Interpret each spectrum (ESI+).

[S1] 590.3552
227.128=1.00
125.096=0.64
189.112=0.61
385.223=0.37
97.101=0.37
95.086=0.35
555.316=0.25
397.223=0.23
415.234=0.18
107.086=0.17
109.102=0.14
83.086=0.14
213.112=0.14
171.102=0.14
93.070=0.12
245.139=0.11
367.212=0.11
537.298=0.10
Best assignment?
Tentative composition C29H52NO11+. Another ion of the same compound would help confirm this. Elutes at 319 s.
Annotated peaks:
- m/z 83.086 C6H11+
- m/z 93.070 C7H9+
- m/z 95.086 C7H11+
- m/z 97.101 C7H13+
- m/z 107.086 C8H11+
- m/z 109.102 C8H13+
- m/z 125.096 C8H13O+
- m/z 171.102 C9H15O3+
- m/z 189.112 C9H17O4+
- m/z 213.112 C11H17O4+
- m/z 227.128 C12H19O4+
- m/z 245.139 C12H21O5+
- m/z 367.212 C20H31O6+
- m/z 385.223 C20H33O7+
- m/z 397.223 C21H33O7+
- m/z 415.234 C21H35O8+
- m/z 555.316 C29H47O10+ (loss of H2O + NH3)

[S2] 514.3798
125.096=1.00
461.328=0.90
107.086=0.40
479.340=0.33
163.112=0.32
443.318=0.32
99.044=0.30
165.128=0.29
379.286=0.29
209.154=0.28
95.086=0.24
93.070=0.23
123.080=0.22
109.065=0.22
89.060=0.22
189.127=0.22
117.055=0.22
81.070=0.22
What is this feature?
Fragments with one fitting formula: 163.112 C11H15O+, 125.096 C8H13O+, 117.055 C5H9O3+, 109.065 C7H9O+, 107.086 C8H11+, 99.044 C5H7O2+, 95.086 C7H11+, 93.070 C7H9+, 89.060 C4H9O2+, 81.070 C6H9+. Commonly read as 89.060 (polyethylene glycol unit), though other structures fit. Elutes at 319 s.

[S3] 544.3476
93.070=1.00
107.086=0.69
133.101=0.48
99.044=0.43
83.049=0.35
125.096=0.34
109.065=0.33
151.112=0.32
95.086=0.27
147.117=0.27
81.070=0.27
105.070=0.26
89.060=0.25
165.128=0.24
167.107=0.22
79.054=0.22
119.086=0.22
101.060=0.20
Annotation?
Tentative composition C28H50NO9+. Another ion of the same compound would help confirm this. Elutes at 319 s.
Annotated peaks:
- m/z 79.054 C6H7+
- m/z 81.070 C6H9+
- m/z 83.049 C5H7O+
- m/z 89.060 C4H9O2+
- m/z 93.070 C7H9+
- m/z 95.086 C7H11+
- m/z 99.044 C5H7O2+
- m/z 101.060 C5H9O2+
- m/z 105.070 C8H9+
- m/z 107.086 C8H11+
- m/z 109.065 C7H9O+
- m/z 119.086 C9H11+
- m/z 125.096 C8H13O+
- m/z 133.101 C10H13+
- m/z 147.117 C11H15+
- m/z 151.112 C10H15O+
- m/z 165.128 C11H17O+
- m/z 167.107 C10H15O2+

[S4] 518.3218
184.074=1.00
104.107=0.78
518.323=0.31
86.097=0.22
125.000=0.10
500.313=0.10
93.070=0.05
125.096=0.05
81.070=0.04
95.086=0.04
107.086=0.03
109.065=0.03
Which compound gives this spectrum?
C26H49NO7P+; most likely C26H48NO7P as [M+H]+. No structure assigned. Class: Glycerophospholipids. Elutes at 321 s.
Annotated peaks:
- m/z 81.070 C6H9+
- m/z 86.097 C5H12N+
- m/z 93.070 C7H9+
- m/z 104.107 C5H14NO+
- m/z 125.000 C2H6O4P+
- m/z 125.096 C8H13O+
- m/z 184.074 C5H15NO4P+
- m/z 500.313 C26H47NO6P+ (loss of H2O)
- m/z 518.323 C26H49NO7P+ (precursor)

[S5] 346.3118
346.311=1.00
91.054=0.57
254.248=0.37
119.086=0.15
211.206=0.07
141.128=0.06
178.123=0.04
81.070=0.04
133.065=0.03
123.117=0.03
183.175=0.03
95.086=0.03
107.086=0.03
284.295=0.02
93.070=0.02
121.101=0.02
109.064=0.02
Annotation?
C23H40NO+; most likely C23H40NO as [M]+. No structure assigned. Class: Benzene and substituted derivatives. Elutes at 323 s.
Possible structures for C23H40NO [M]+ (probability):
- 0.06 CC(=O)CCCCCCCCCCCC[N+](C)(C)Cc1ccccc1
- 0.04 CCCCCCCCCCCC(=O)CC[N+](C)(C)Cc1ccccc1 (in silico)
- 0.03 CCCCCCCCC(=O)CCCCC[N+](C)(C)Cc1ccccc1 (in silico)
- 0.87 none of these
Annotated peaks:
- m/z 81.070 C6H9+
- m/z 91.054 C7H7+
- m/z 95.086 C7H11+
- m/z 107.086 C8H11+
- m/z 119.086 C9H11+
- m/z 123.117 C9H15+
- m/z 133.065 C9H9O+
- m/z 141.128 C9H17O+
- m/z 178.123 C11H16NO+
- m/z 183.175 C12H23O+
- m/z 211.206 C14H27O+
- m/z 254.248 C16H32NO+ (loss of C7H8)
- m/z 346.311 C23H40NO+ (precursor)

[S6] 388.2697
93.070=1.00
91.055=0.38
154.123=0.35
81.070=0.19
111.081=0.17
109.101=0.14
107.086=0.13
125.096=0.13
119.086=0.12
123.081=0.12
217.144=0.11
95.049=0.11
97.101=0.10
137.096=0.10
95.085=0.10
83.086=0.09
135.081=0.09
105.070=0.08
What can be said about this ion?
Tentative composition C20H38NO6+. Elutes at 324 s.
Annotated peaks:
- m/z 81.070 C6H9+
- m/z 83.086 C6H11+
- m/z 91.055 C7H7+
- m/z 93.070 C7H9+
- m/z 95.049 C6H7O+
- m/z 95.085 C7H11+
- m/z 97.101 C7H13+
- m/z 105.070 C8H9+
- m/z 107.086 C8H11+
- m/z 109.101 C8H13+
- m/z 111.081 C7H11O+
- m/z 119.086 C9H11+
- m/z 123.081 C8H11O+
- m/z 125.096 C8H13O+
- m/z 135.081 C9H11O+
- m/z 137.096 C9H13O+
- m/z 154.123 C9H16NO+
- m/z 217.144 C11H21O4+

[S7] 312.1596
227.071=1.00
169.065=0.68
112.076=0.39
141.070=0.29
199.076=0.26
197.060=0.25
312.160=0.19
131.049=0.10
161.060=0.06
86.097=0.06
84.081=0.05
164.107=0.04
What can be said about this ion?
[M+H]+ of C19H21NO3, probably Piperettine, O=C(C=CC=CC=Cc1ccc2c(c1)OCO2)N1CCCCC1. Class: Benzodioxoles. Elutes at 325 s.
Possible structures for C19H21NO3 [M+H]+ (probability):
- 0.71 Piperettine, O=C(C=CC=CC=Cc1ccc2c(c1)OCO2)N1CCCCC1
- 0.29 none of these
Annotated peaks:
- m/z 84.081 C5H10N+ tetrahydropyridinium (piperidine type)
- m/z 86.097 C5H12N+
- m/z 112.076 C6H10NO+
- m/z 131.049 C9H7O+
- m/z 141.070 C11H9+
- m/z 161.060 C10H9O2+
- m/z 169.065 C12H9O+
- m/z 197.060 C13H9O2+
- m/z 199.076 C13H11O2+
- m/z 227.071 C14H11O3+ (loss of C5H11N)
- m/z 312.160 C19H22NO3+ (precursor)

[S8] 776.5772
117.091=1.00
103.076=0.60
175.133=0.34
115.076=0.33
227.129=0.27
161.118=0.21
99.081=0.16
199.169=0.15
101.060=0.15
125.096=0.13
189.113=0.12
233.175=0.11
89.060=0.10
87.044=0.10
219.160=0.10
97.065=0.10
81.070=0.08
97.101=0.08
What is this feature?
Tentative composition C38H82NO14+. This scan alone may not settle the call. Elutes at 327 s.
Possible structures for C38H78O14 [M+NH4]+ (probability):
- 0.08 CCOCC(O)COC(C)COC(C)COC(C)COC(C)COC(C)COC(C)COC(C)COC(C)COC(C)COC(C)COC(C)CO
- 0.05 CC(O)COC(C)COC(C)COC(C)COC(C)COC(C)COC(C)COC(C)COC(C)COC(C)COC(C)COC(C)COCCO (in silico)
- 0.04 CC(CO)OCC(C)OCC(C)OCC(C)OCC(C)OCC(C)OCC(C)OCC(C)OCC(C)OCC(C)OCC(C)OCC(C)OCCO (in silico)
- 0.83 none of these
Annotated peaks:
- m/z 81.070 C6H9+
- m/z 87.044 C4H7O2+
- m/z 89.060 C4H9O2+
- m/z 97.065 C6H9O+
- m/z 97.101 C7H13+
- m/z 99.081 C6H11O+
- m/z 101.060 C5H9O2+
- m/z 103.076 C5H11O2+
- m/z 115.076 C6H11O2+
- m/z 117.091 C6H13O2+
- m/z 125.096 C8H13O+
- m/z 161.118 C8H17O3+
- m/z 175.133 C9H19O3+
- m/z 189.113 C9H17O4+
- m/z 199.169 C12H23O2+
- m/z 219.160 C11H23O4+
- m/z 227.129 C12H19O4+
- m/z 233.175 C12H25O4+

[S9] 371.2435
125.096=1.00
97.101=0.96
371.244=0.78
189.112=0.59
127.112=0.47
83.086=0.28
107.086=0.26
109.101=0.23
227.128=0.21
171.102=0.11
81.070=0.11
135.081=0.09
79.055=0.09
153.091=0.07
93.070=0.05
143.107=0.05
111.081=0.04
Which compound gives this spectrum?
C20H35O6+; most likely C20H34O6 as [M+H]+. No structure assigned. Elutes at 332 s.
Annotated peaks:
- m/z 79.055 C6H7+
- m/z 81.070 C6H9+
- m/z 83.086 C6H11+
- m/z 93.070 C7H9+
- m/z 97.101 C7H13+
- m/z 107.086 C8H11+
- m/z 109.101 C8H13+
- m/z 125.096 C8H13O+
- m/z 127.112 C8H15O+
- m/z 135.081 C9H11O+
- m/z 143.107 C8H15O2+
- m/z 153.091 C9H13O2+
- m/z 171.102 C9H15O3+
- m/z 189.112 C9H17O4+
- m/z 227.128 C12H19O4+
- m/z 371.244 C20H35O6+ (precursor)

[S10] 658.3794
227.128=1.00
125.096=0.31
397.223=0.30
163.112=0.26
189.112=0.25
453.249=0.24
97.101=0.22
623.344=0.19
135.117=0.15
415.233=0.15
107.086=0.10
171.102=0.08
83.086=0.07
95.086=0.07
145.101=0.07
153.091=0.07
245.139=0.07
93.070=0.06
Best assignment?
Tentative composition C33H56NO12+. This scan alone may not settle the call. Elutes at 334 s.
Annotated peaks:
- m/z 83.086 C6H11+
- m/z 93.070 C7H9+
- m/z 95.086 C7H11+
- m/z 97.101 C7H13+
- m/z 107.086 C8H11+
- m/z 125.096 C8H13O+
- m/z 135.117 C10H15+
- m/z 145.101 C11H13+
- m/z 153.091 C9H13O2+
- m/z 163.112 C11H15O+
- m/z 171.102 C9H15O3+
- m/z 189.112 C9H17O4+
- m/z 227.128 C12H19O4+
- m/z 245.139 C12H21O5+
- m/z 397.223 C21H33O7+
- m/z 415.233 C21H35O8+
- m/z 453.249 C24H37O8+
- m/z 623.344 C33H51O11+ (loss of H2O + NH3)

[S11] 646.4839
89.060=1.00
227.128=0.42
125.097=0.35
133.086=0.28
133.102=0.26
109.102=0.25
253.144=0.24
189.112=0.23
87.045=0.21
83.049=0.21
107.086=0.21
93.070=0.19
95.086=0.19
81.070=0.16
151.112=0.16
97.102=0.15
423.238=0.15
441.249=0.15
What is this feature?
Fragments with one fitting formula: 151.112 C10H15O+, 133.102 C10H13+, 125.097 C8H13O+, 109.102 C8H13+, 107.086 C8H11+, 97.102 C7H13+, 95.086 C7H11+, 93.070 C7H9+, 89.060 C4H9O2+, 87.045 C4H7O2+, 83.049 C5H7O+, 81.070 C6H9+. Commonly read as 89.060 (polyethylene glycol unit), though other structures fit. Formula candidates: C35H69NO7P+, score 0.16. Elutes at 334 s.

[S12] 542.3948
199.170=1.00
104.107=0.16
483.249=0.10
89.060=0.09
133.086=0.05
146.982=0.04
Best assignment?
Formula candidates: C32H52N3O4+, score 0.54. Assuming C32H52N3O4+: fragment formulas: 199.170 C12H23O2+, 104.107 C5H14NO+. Elutes at 337 s.

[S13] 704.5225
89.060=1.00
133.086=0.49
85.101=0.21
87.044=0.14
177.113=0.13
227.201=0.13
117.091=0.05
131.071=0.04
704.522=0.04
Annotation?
Formula candidates: C38H75NO8P+, score 0.73. The first would be C38H74NO8P as [M+H]+. Assuming C38H75NO8P+: fragment formulas: 227.201 C14H27O2+, 117.091 C6H13O2+, 87.044 C4H7O2+, 85.101 C6H13+. Elutes at 345 s.

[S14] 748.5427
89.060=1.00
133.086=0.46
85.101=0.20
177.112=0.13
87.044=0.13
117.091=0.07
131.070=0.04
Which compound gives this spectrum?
[M+NH4]+ of C36H74O14; a weak lead is CCCCCCCCCCOCCOCCOCCOCCOCCOCCOCCOCCOCCOCCOCCOCCOCCO or something close to it. Class: Organooxygen compounds. Elutes at 349 s.
Possible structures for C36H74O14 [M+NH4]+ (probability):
- 0.59 CCCCCCCCCCOCCOCCOCCOCCOCCOCCOCCOCCOCCOCCOCCOCCOCCO
- 0.41 none of these
Annotated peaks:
- m/z 85.101 C6H13+
- m/z 87.044 C4H7O2+
- m/z 89.060 C4H9O2+
- m/z 117.091 C6H13O2+
- m/z 133.086 C6H13O3+
- m/z 177.112 C8H17O4+

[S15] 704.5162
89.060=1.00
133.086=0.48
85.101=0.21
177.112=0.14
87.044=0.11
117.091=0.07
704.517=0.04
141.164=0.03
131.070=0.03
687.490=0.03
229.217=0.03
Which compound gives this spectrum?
[M+NH4]+ of C34H70O13; a weak lead is CCCCCCCCCCOCCOCCOCCOCCOCCOCCOCCOCCOCCOCCOCCOCCO or something close to it. Class: Organooxygen compounds. Elutes at 350 s.
Possible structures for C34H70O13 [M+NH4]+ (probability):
- 0.54 CCCCCCCCCCOCCOCCOCCOCCOCCOCCOCCOCCOCCOCCOCCOCCO
- 0.46 none of these
Annotated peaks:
- m/z 85.101 C6H13+
- m/z 87.044 C4H7O2+
- m/z 89.060 C4H9O2+
- m/z 117.091 C6H13O2+
- m/z 133.086 C6H13O3+
- m/z 177.112 C8H17O4+
- m/z 704.517 C34H74NO13+ (precursor)

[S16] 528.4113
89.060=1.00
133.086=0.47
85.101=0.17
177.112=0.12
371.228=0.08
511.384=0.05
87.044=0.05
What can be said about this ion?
[M+NH4]+ of C26H54O9; a weak lead is CCCCCCCCCCOCCOCCOCCOCCOCCOCCOCCOCCO or something close to it. Class: Organooxygen compounds. Elutes at 351 s.
Possible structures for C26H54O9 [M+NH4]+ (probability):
- 0.70 CCCCCCCCCCOCCOCCOCCOCCOCCOCCOCCOCCO
- 0.30 none of these
Annotated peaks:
- m/z 85.101 C6H13+
- m/z 87.044 C4H7O2+
- m/z 89.060 C4H9O2+
- m/z 133.086 C6H13O3+
- m/z 177.112 C8H17O4+
- m/z 371.228 C16H35O9+
- m/z 511.384 C26H55O9+ (loss of NH3)

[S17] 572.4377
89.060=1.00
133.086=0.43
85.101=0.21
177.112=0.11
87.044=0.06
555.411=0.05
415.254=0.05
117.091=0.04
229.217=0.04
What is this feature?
[M+NH4]+ of C28H58O10; a weak lead is CCCCCCCCCCOCCOCCOCCOCCOCCOCCOCCOCCOCCO or something close to it. Class: Organooxygen compounds. Elutes at 352 s.
Possible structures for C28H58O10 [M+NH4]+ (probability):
- 0.52 CCCCCCCCCCOCCOCCOCCOCCOCCOCCOCCOCCOCCO
- 0.04 CC(C)CCCCCCCOCCOCCOCCOCCOCCOCCOCCOCCOCCO
- 0.44 none of these
Annotated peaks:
- m/z 85.101 C6H13+
- m/z 87.044 C4H7O2+
- m/z 89.060 C4H9O2+
- m/z 117.091 C6H13O2+
- m/z 133.086 C6H13O3+
- m/z 177.112 C8H17O4+
- m/z 415.254 C18H39O10+
- m/z 555.411 C28H59O10+ (loss of NH3)

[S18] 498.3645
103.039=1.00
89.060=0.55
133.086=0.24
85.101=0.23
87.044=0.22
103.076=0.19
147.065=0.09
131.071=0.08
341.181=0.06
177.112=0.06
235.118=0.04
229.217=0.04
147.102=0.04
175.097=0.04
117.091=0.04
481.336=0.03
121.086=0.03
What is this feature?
[M+NH4]+ of C24H48O9; a weak lead is CCCCCCCCCCOCCOCCOCCOCCOCCOCCOCC(=O)O or something close to it. Elutes at 355 s.
Possible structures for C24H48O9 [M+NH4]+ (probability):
- 0.69 CCCCCCCCCCOCCOCCOCCOCCOCCOCCOCC(=O)O
- 0.31 none of these
Annotated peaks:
- m/z 85.101 C6H13+
- m/z 87.044 C4H7O2+
- m/z 89.060 C4H9O2+
- m/z 103.039 C4H7O3+
- m/z 103.076 C5H11O2+
- m/z 117.091 C6H13O2+
- m/z 131.071 C6H11O3+
- m/z 133.086 C6H13O3+
- m/z 147.065 C6H11O4+
- m/z 147.102 C7H15O3+
- m/z 175.097 C8H15O4+
- m/z 177.112 C8H17O4+
- m/z 229.217 C14H29O2+
- m/z 235.118 C10H19O6+
- m/z 341.181 C14H29O9+

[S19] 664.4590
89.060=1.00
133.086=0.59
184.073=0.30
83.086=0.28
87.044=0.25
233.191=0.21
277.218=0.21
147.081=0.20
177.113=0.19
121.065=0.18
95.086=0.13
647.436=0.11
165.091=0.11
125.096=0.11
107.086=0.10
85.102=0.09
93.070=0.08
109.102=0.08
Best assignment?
Fragments with one fitting formula: 133.086 C6H13O3+, 121.065 C8H9O+, 109.102 C8H13+, 107.086 C8H11+, 95.086 C7H11+, 93.070 C7H9+, 89.060 C4H9O2+, 87.044 C4H7O2+, 85.102 C6H13+, 83.086 C6H11+. Commonly read as 133.086 (polyethylene glycol unit), 89.060 (polyethylene glycol unit), though other structures fit. Elutes at 362 s.

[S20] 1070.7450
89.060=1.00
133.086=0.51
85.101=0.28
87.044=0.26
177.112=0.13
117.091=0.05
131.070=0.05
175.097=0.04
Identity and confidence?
C51H108NO21+; most likely C51H104O21 as [M+NH4]+. No structure assigned. Elutes at 364 s.
Possible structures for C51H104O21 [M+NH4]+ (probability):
- 0.30 CCCCCCCCCCCOCCOCCOCCOCCOCCOCCOCCOCCOCCOCCOCCOCCOCCOCCOCCOCCOCCOCCOCCOCCO
- 0.70 none of these
Annotated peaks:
- m/z 85.101 C6H13+
- m/z 87.044 C4H7O2+
- m/z 89.060 C4H9O2+
- m/z 117.091 C6H13O2+
- m/z 131.070 C6H11O3+
- m/z 133.086 C6H13O3+
- m/z 177.112 C8H17O4+

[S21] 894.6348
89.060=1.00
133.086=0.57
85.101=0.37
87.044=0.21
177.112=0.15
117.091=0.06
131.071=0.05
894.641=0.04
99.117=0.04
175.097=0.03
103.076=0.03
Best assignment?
Likely CCCCCCCCCCCOCCOCCOCCOCCOCCOCCOCCOCCOCCOCCOCCOCCOCCOCCOCCOCCO or a close isomer (C43H88O17, [M+NH4]+). Class: Organooxygen compounds. Elutes at 368 s.
Possible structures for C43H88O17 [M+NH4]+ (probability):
- 0.70 CCCCCCCCCCCOCCOCCOCCOCCOCCOCCOCCOCCOCCOCCOCCOCCOCCOCCOCCOCCO
- 0.30 none of these
Annotated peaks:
- m/z 85.101 C6H13+
- m/z 87.044 C4H7O2+
- m/z 89.060 C4H9O2+
- m/z 117.091 C6H13O2+
- m/z 131.071 C6H11O3+
- m/z 133.086 C6H13O3+
- m/z 177.112 C8H17O4+
- m/z 894.641 C43H92NO17+ (precursor)

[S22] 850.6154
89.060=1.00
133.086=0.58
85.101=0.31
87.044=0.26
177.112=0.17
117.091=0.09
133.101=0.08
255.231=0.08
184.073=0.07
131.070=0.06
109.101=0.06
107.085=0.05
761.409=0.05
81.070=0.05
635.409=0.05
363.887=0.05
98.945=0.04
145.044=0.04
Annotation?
[M+NH4]+ of C41H84O16; a weak lead is CCCCCCCCCCCOCCOCCOCCOCCOCCOCCOCCOCCOCCOCCOCCOCCOCCOCCOCCO or something close to it. Class: Organooxygen compounds. Elutes at 370 s.
Possible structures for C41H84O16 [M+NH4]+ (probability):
- 0.40 CCCCCCCCCCCOCCOCCOCCOCCOCCOCCOCCOCCOCCOCCOCCOCCOCCOCCOCCO
- 0.60 none of these
Annotated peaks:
- m/z 81.070 C6H9+
- m/z 85.101 C6H13+
- m/z 87.044 C4H7O2+
- m/z 89.060 C4H9O2+
- m/z 107.085 C8H11+
- m/z 109.101 C8H13+
- m/z 117.091 C6H13O2+
- m/z 131.070 C6H11O3+
- m/z 133.086 C6H13O3+
- m/z 133.101 C10H13+
- m/z 177.112 C8H17O4+
- m/z 255.231 C16H31O2+

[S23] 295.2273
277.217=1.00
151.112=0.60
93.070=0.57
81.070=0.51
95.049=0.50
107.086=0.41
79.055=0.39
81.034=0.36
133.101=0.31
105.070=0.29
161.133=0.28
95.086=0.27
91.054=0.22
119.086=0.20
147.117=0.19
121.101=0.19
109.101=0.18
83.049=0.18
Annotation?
C18H31O3+; most likely C18H30O3 as [M+H]+. No structure assigned. Class: Fatty Acyls. Elutes at 370 s.
Annotated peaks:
- m/z 79.055 C6H7+
- m/z 81.034 C5H5O+
- m/z 81.070 C6H9+
- m/z 83.049 C5H7O+
- m/z 91.054 C7H7+
- m/z 93.070 C7H9+
- m/z 95.049 C6H7O+
- m/z 95.086 C7H11+
- m/z 105.070 C8H9+
- m/z 107.086 C8H11+
- m/z 109.101 C8H13+
- m/z 119.086 C9H11+
- m/z 121.101 C9H13+
- m/z 133.101 C10H13+
- m/z 147.117 C11H15+
- m/z 151.112 C10H15O+
- m/z 161.133 C12H17+
- m/z 277.217 C18H29O2+ (loss of H2O)

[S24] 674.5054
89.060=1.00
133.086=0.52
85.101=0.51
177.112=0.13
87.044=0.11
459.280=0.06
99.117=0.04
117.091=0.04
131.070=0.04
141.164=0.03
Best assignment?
[M+NH4]+ of C33H68O12; a weak lead is CCCCCCCCCCCOCCOCCOCCOCCOCCOCCOCCOCCOCCOCCOCCO or something close to it. Class: Organooxygen compounds. Elutes at 370 s.
Possible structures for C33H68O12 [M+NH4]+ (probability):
- 0.61 CCCCCCCCCCCOCCOCCOCCOCCOCCOCCOCCOCCOCCOCCOCCO
- 0.39 none of these
Annotated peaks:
- m/z 85.101 C6H13+
- m/z 87.044 C4H7O2+
- m/z 89.060 C4H9O2+
- m/z 99.117 C7H15+
- m/z 117.091 C6H13O2+
- m/z 133.086 C6H13O3+
- m/z 177.112 C8H17O4+
- m/z 459.280 C20H43O11+

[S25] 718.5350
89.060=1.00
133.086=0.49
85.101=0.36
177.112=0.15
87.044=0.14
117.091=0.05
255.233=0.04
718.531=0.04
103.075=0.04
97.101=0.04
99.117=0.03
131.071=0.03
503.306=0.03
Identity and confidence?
[M+NH4]+ of C35H72O13; a weak lead is CCCCCCCCCCCOCCOCCOCCOCCOCCOCCOCCOCCOCCOCCOCCOCCO or something close to it. This scan alone may not settle the call. Elutes at 371 s.
Possible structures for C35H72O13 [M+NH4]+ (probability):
- 0.52 CCCCCCCCCCCOCCOCCOCCOCCOCCOCCOCCOCCOCCOCCOCCOCCO
- 0.48 none of these
Annotated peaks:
- m/z 85.101 C6H13+
- m/z 87.044 C4H7O2+
- m/z 89.060 C4H9O2+
- m/z 103.075 C5H11O2+
- m/z 117.091 C6H13O2+
- m/z 133.086 C6H13O3+
- m/z 177.112 C8H17O4+
- m/z 255.233 C16H31O2+
- m/z 718.531 C35H76NO13+ (precursor)

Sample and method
Species named by the depositors: Homo sapiens
MS platform: Q Exactive
Extract: ethanol
Setting: house
Material: surface swab
Title: Homechem LCMS data
MassIVE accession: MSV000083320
